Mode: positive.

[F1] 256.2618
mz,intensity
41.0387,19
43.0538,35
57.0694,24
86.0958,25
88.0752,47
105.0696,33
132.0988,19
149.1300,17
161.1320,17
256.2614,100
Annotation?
Small ions: 88.0752 C4H10NO+, 86.0958 C5H12N+, 57.0694 C4H9+, 43.0538 C3H7+, 41.0387 C3H5+. Commonly read as 86.0958 (leucine or isoleucine immonium), though other structures fit. Tentative formulas, best first: C16H34NO+ (score 0.30, explains 52%).

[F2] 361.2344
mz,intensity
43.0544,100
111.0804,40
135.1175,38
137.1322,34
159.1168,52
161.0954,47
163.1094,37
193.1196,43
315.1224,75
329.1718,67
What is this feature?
Small ions: 159.1168 C12H15+, 137.1322 C10H17+, 135.1175 C10H15+, 43.0544 C3H7+.

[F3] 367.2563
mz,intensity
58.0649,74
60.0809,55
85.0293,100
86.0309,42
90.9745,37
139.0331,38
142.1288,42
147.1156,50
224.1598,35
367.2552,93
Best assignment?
Small ions: 85.0293 C4H5O2+, 60.0809 C3H10N+, 58.0649 C3H8N+. Commonly read as 85.0293 (the acylcarnitine marker), though other structures fit.

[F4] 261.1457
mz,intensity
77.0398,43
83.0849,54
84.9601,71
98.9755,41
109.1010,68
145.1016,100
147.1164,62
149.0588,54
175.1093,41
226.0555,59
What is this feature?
Tentative composition C14H22NaO3+. Confidence 0.56.
Assigned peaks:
83.0849 C6H11+
109.1010 C8H13+
145.1016 C11H13+
147.1164 C11H15+
149.0588 C9H9O2+
175.1093 C10H16NaO+

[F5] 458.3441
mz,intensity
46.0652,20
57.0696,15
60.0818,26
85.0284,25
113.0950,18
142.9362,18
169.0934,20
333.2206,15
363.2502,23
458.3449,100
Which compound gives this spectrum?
Small ions: 85.0284 C4H5O2+, 60.0818 C3H10N+, 57.0696 C4H9+, 46.0652 C2H8N+. Commonly read as 85.0284 (the acylcarnitine marker), though other structures fit.

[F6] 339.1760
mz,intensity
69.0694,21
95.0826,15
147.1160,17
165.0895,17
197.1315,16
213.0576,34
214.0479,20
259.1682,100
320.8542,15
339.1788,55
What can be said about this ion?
Small ions: 69.0694 C5H9+.

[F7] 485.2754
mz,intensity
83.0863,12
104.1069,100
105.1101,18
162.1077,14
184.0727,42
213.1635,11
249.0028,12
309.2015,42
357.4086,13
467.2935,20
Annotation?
Small ions: 104.1069 C5H14NO+, 83.0863 C6H11+. Commonly read as 104.1069 (choline), though other structures fit.

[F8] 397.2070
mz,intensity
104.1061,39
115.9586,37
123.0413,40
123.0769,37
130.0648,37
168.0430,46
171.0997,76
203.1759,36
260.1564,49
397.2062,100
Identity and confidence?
Small ions: 130.0648 C9H8N+, 104.1061 C5H14NO+. Commonly read as 130.0648 (indole methylene), 104.1061 (choline), though other structures fit.

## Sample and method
Species: Homo sapiens
MS platform: 6545 Q-TOF LC/MS
Dataset: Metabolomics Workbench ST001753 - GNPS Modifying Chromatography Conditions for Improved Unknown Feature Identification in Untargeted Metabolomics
Keywords: GNPS
